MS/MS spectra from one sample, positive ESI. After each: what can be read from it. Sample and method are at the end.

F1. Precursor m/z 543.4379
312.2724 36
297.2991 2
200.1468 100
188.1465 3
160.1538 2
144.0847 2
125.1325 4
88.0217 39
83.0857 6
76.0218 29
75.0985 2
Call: Fragments with one fitting formula: 83.0857 C6H11+. Candidate ion formulas, none certain: C31H63N2OS2+ (83% of fragment height). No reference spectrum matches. tR 6.9 min.

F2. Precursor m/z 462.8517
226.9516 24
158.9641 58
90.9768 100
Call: Reads as salt cluster ion (C4H8O10Cl2Na6K+). Confidence 0.87. tR 7.7 min.

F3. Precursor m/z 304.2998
304.3001 100 (C21H38N+ (precursor))
212.2375 12 (C14H30N+ (C7H8 lost))
91.9031 1
91.0543 24 (C7H7+)
90.9768 2
82.9451 2
80.0497 10 (C5H6N+)
Call: Tentatively Benzododecinium, CCCCCCCCCCCC[N+](C)(C)Cc1ccccc1 or a related isomer (C21H38N, [M]+). Confidence 0.67. tR 7.7 min.
Candidates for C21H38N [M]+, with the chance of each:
  67% Benzododecinium, CCCCCCCCCCCC[N+](C)(C)Cc1ccccc1
  6% Cetylpyridinium, CCCCCCCCCCCCCCCC[n+]1ccccc1
  27% not listed

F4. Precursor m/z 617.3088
405.2117 2
344.2442 6
312.2716 13
272.0568 7
200.1469 58
152.9827 16
125.1330 2
91.0543 100 (C7H7+)
88.0218 18
83.0857 2
76.0218 15
Call: [M+H]+ of C33H40N6O6; best candidate, uncertain: Cc1noc(C)c1NC(=O)Nc1ccc2c(c1)C(=O)N(C)C1CCC(CC(=O)NC3CCN(Cc4ccccc4)C3)OC1CO2. Confidence 0.66. tR 6.6 min.
Candidates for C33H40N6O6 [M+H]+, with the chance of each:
  66% Cc1noc(C)c1NC(=O)Nc1ccc2c(c1)C(=O)N(C)C1CCC(CC(=O)NC3CCN(Cc4ccccc4)C3)OC1CO2
  34% not listed

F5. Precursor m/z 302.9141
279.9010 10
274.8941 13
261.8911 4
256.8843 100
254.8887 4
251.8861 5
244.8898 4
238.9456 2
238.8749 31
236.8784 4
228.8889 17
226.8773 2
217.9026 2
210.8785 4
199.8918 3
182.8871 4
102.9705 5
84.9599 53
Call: Likely inorganic or metal-containing ion. Confidence 0.80. tR 7.8 min.

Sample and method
Organism or sample type: Bacillus subtilis
Acquired on: Q Exactive
Dataset: Bacillus-Fungus interaction IV
